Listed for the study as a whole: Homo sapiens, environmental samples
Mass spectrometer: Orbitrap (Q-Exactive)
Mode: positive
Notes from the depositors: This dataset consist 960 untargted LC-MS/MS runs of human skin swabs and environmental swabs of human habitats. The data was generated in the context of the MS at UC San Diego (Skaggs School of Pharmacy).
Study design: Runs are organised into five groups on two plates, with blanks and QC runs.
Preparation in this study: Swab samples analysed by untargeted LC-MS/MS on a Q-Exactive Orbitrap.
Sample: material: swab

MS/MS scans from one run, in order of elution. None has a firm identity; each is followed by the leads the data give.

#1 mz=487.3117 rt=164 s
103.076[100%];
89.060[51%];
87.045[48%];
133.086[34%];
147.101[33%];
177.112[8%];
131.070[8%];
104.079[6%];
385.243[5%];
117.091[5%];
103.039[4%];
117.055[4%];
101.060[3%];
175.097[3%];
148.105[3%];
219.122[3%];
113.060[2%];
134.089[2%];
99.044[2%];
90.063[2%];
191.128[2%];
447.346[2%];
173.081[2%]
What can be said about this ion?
Assigned ions: 385.243 C17H37O9+, 147.101 C7H15O3+, 131.070 C6H11O3+, 103.076 C5H11O2+, 89.060 C4H9O2+, 87.045 C4H7O2+. Ion C22H47O11+, likely [M+H]+ of C22H46O11; structure open. Estimated probability 0.85.

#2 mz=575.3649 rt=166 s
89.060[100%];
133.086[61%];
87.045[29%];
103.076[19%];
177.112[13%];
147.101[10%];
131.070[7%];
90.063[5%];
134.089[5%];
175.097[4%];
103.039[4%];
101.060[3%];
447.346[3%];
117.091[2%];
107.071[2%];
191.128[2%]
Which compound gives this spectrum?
Fragment formulas: 147.101 C7H15O3+, 103.076 C5H11O2+, 89.060 C4H9O2+, 87.045 C4H7O2+. Tentatively OCCOCCOCCOCCOCCOCCCCOCCOCCOCCOCCOCCOCCO or a related isomer (C26H54O13, [M+H]+). Estimated probability 0.51.

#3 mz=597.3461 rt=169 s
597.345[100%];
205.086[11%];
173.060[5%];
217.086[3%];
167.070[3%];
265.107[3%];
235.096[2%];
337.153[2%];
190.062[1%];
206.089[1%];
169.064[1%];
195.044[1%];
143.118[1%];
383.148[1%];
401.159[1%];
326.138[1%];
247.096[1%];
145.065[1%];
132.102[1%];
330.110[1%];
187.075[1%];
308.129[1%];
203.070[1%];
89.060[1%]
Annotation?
Ion C26H54NaO13+, likely [M+Na]+ of C26H54O13; structure open. Likely class: Organooxygen compounds. This ion alone may not settle the call. Estimated probability 0.80.

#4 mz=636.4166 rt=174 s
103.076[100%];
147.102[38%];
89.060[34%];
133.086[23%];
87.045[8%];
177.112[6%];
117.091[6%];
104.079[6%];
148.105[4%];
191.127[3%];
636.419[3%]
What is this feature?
Main product ions: 147.102 C7H15O3+, 103.076 C5H11O2+, 89.060 C4H9O2+. Ion C28H62NO14+, likely [M+NH4]+ of C28H58O14; structure open. Estimated probability 0.87.
Ranked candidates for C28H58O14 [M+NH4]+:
- COCCOCCOCCOCCOCCOCCOCCOCCOCCOCCOCCOCCOCCOC, p=0.49
- none of these, p=0.51

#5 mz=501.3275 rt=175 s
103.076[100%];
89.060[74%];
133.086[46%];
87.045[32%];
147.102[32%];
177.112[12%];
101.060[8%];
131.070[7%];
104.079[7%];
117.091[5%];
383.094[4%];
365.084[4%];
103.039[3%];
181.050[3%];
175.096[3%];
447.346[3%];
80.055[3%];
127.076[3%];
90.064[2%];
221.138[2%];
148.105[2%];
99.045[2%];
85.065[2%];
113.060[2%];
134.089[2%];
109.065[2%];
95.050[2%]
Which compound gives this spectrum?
Peaks explained: 103.076 C5H11O2+, 89.060 C4H9O2+, 87.045 C4H7O2+. Ion C23H49O11+, likely [M+H]+ of C23H48O11; structure open. Likely class: Organooxygen compounds. Estimated probability 0.82.

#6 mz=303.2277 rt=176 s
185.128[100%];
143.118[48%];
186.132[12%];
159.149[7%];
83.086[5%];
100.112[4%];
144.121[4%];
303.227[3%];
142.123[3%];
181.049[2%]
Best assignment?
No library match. Formula candidates: C15H31N2O4+, score 0.81. If right, neutral C15H30N2O4, [M+H]+. Under C15H31N2O4+: main product ions: 185.128 C9H17N2O2+, 143.118 C7H15N2O+.

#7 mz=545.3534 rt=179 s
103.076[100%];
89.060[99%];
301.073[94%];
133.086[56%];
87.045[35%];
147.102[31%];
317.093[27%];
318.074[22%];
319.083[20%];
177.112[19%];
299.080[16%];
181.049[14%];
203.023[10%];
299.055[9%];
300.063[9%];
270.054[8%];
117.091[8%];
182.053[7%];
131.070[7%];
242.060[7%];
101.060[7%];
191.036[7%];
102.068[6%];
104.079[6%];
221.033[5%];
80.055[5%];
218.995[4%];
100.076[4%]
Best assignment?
Main product ions: 147.102 C7H15O3+, 103.076 C5H11O2+, 89.060 C4H9O2+, 87.045 C4H7O2+. Tentative composition C25H53O12+. Estimated probability 0.84.
Ranked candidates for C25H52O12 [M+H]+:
- OCCOCCOCCCOCCOCCOCCCOCCOCCOCCCOCCOCCO, p=0.20
- CCCOCCOCCOCCOCCOCCOCCOCCOCCOCCOCCOCCO, p=0.03
- none of these, p=0.77

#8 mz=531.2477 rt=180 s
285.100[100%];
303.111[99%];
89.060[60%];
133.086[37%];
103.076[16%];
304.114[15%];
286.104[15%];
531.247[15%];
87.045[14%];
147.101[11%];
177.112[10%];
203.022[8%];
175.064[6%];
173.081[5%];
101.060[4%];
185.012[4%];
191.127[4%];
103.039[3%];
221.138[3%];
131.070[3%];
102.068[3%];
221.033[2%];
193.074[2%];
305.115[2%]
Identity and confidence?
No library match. Formula candidates: C23H39N4O8S+, score 0.16. Low-mass fragments fit 147.101 C7H15O3+, 103.076 C5H11O2+, 89.060 C4H9O2+, 87.045 C4H7O2+. Commonly read as 89.060 (polyethylene glycol unit), though other structures fit.

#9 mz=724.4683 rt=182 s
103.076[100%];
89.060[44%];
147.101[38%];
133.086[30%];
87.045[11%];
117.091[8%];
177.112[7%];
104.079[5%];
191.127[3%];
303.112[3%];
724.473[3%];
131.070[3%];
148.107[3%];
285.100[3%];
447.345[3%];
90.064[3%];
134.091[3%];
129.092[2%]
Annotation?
Main product ions: 147.101 C7H15O3+, 103.076 C5H11O2+, 89.060 C4H9O2+, 87.045 C4H7O2+. [M+NH4]+ of C32H66O16; best candidate, uncertain: COCCOCCOCCOCCOCCOCCOCCOCCOCCOCCOCCOCCOCCOCCOCCOC. Likely class: Organooxygen compounds. Estimated probability 0.66.
Ranked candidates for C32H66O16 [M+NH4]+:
- COCCOCCOCCOCCOCCOCCOCCOCCOCCOCCOCCOCCOCCOCCOCCOC, p=0.66
- none of these, p=0.34

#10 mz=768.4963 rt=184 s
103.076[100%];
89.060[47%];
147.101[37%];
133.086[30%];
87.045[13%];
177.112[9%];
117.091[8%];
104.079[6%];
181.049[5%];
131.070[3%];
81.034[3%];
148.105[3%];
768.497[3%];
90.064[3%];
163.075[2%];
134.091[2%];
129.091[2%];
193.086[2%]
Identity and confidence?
Main product ions: 147.101 C7H15O3+, 103.076 C5H11O2+, 89.060 C4H9O2+, 87.045 C4H7O2+. [M+NH4]+ of C34H70O17; best candidate, uncertain: COCCOCCOCCOCCOCCOCCOCCOCCOCCOCCOCCOCCOCCOCCOCCOCCOC. Estimated probability 0.62.
Ranked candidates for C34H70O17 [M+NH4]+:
- COCCOCCOCCOCCOCCOCCOCCOCCOCCOCCOCCOCCOCCOCCOCCOCCOC, p=0.62
- none of these, p=0.38

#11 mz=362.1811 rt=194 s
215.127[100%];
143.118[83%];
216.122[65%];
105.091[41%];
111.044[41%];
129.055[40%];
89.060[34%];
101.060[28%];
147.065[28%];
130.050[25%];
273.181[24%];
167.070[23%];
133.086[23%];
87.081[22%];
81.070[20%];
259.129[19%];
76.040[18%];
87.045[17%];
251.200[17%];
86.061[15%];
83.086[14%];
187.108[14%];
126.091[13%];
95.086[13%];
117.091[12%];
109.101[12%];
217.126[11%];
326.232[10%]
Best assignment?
Tentative composition C16H28NO8+. The call may need more than this one scan. Estimated probability 0.58.

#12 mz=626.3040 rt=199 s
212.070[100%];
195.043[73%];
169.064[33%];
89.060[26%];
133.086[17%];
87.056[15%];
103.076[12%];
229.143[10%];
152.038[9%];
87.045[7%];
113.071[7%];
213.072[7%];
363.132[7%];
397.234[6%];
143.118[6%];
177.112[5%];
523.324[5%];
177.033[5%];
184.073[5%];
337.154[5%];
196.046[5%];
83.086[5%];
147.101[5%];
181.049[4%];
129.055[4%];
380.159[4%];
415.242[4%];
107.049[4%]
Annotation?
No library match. Formula: undetermined. Low-mass fragments fit 113.071 C5H9N2O+, 103.076 C5H11O2+, 89.060 C4H9O2+, 87.056 C3H7N2O+, 87.045 C4H7O2+. Commonly read as 89.060 (polyethylene glycol unit), though other structures fit.

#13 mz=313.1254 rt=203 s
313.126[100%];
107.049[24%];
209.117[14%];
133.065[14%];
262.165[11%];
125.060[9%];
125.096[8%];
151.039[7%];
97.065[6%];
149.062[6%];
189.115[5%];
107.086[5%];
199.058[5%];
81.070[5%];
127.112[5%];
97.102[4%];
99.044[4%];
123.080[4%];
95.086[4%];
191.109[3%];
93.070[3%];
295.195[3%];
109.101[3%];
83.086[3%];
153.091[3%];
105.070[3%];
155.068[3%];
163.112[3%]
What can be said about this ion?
Tentative composition C13H22NaO7+. This ion alone may not settle the call. Estimated probability 0.84.

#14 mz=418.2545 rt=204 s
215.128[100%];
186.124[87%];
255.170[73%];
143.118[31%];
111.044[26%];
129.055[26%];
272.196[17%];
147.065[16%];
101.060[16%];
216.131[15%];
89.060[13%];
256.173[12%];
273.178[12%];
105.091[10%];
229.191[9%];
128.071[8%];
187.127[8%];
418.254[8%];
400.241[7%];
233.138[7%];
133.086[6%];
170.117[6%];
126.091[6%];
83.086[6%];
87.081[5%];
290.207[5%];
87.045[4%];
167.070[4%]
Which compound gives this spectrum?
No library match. Formula candidates: C19H36N3O7+, score 0.80. If right, neutral C19H35N3O7, [M+H]+. Under C19H36N3O7+: fragment formulas: 255.170 C13H23N2O3+, 215.128 C11H19O4+, 186.124 C8H16N3O2+, 143.118 C7H15N2O+, 129.055 C6H9O3+, 111.044 C6H7O2+. Precursor loses C6H10O4 to 272.196.

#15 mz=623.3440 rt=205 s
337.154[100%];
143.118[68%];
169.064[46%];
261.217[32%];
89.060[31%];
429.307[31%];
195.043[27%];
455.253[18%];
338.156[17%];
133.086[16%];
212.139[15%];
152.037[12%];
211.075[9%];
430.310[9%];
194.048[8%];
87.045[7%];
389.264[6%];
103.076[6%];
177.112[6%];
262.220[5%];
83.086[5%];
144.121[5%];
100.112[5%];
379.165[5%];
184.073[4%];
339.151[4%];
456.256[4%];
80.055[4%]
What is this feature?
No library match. Formula: undetermined. Low-mass fragments fit 143.118 C7H15N2O+, 103.076 C5H11O2+, 89.060 C4H9O2+, 87.045 C4H7O2+, 83.086 C6H11+. Commonly read as 89.060 (polyethylene glycol unit), though other structures fit.

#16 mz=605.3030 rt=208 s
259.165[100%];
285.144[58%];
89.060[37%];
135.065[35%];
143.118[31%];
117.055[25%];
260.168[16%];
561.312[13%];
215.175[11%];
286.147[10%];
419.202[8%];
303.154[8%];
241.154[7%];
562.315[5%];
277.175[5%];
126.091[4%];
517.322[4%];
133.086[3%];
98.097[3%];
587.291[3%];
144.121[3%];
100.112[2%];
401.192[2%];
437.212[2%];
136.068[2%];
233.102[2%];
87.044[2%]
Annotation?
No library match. Formula: undetermined. Low-mass fragments fit 143.118 C7H15N2O+, 117.055 C5H9O3+, 89.060 C4H9O2+. Commonly read as 89.060 (polyethylene glycol unit), though other structures fit.

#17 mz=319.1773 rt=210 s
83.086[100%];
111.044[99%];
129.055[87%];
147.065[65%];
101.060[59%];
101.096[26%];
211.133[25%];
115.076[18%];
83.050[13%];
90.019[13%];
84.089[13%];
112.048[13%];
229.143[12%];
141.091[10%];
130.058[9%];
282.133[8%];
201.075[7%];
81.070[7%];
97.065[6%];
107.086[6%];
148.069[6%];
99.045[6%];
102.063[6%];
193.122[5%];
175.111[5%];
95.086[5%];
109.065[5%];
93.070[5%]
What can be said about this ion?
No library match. Formula: undetermined. Low-mass fragments fit 129.055 C6H9O3+, 111.044 C6H7O2+, 101.096 C6H13O+, 101.060 C5H9O2+, 83.086 C6H11+.

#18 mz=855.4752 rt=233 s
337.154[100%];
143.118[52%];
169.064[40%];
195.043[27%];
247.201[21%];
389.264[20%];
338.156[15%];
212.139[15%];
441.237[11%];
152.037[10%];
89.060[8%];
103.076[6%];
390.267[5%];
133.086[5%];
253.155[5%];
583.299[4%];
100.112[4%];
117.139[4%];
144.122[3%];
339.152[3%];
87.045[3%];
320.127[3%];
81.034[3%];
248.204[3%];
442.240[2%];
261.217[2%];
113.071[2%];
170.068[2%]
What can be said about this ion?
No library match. Formula: undetermined. Low-mass fragments fit 143.118 C7H15N2O+, 103.076 C5H11O2+, 89.060 C4H9O2+.

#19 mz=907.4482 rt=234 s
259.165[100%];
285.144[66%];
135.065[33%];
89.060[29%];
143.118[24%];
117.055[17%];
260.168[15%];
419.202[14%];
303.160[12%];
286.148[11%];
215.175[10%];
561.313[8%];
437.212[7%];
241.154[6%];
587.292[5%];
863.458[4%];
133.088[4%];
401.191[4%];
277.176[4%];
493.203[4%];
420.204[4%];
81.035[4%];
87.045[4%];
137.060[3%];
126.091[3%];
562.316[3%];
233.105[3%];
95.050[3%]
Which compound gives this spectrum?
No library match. Formula: undetermined. Low-mass fragments fit 143.118 C7H15N2O+, 117.055 C5H9O3+, 89.060 C4H9O2+. Commonly read as 89.060 (polyethylene glycol unit), though other structures fit.
